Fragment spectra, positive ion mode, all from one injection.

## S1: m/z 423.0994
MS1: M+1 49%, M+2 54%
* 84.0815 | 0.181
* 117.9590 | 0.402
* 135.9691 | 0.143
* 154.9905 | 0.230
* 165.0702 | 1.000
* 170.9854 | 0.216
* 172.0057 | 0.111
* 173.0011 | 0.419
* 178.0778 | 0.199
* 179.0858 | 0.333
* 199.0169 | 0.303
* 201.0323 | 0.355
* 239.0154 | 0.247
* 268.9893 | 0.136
Small ions: 84.0815 C5H10N+. Commonly read as 84.0815 (lysine or pipecolate immonium), though other structures fit. It comes off at 12.0 min. CE 55.

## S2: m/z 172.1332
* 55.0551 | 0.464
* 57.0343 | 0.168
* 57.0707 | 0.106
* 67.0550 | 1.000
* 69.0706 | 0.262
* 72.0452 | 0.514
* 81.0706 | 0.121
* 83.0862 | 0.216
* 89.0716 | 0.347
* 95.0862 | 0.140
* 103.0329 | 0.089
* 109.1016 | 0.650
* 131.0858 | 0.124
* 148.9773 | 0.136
Composition C9H18NO2+; not identified further. This scan alone may not settle the call. (p = 0.98). It comes off at 12.0 min. CE 55.
Peaks:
- 109.1016 = C8H13+ loss of CH5NO2
- 95.0862 = C7H11+ loss of C2H7NO2
- 83.0862 = C6H11+ loss of C3H7NO2
- 81.0706 = C6H9+ loss of C3H9NO2
- 69.0706 = C5H9+ loss of C4H9NO2
- 67.0550 = C5H7+ loss of C4H11NO2
- 57.0707 = C4H9+ loss of C5H9NO2
- 57.0343 = C3H5O+ loss of C6H13NO
- 55.0551 = C4H7+ loss of C5H11NO2

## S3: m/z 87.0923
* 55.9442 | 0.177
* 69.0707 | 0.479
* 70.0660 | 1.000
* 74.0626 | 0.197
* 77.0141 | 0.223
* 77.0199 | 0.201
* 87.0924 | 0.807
Neutral losses: NH3 to 70.0660. Small ions: 70.0660 C4H8N+. Commonly read as 70.0660 (proline immonium), though other structures fit. It comes off at 12.0 min. CE 55.

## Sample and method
Sample origin: Bacteroides fragilis
Mass spectrometer: Thermo Q-Exactive HF
Strain: ATCC 25285
Material: microbial cells
Method: Fmoc-derivatization-LC-HRMS
Treatment: 13C-labelled inulin tracer
Time: 24 h
Data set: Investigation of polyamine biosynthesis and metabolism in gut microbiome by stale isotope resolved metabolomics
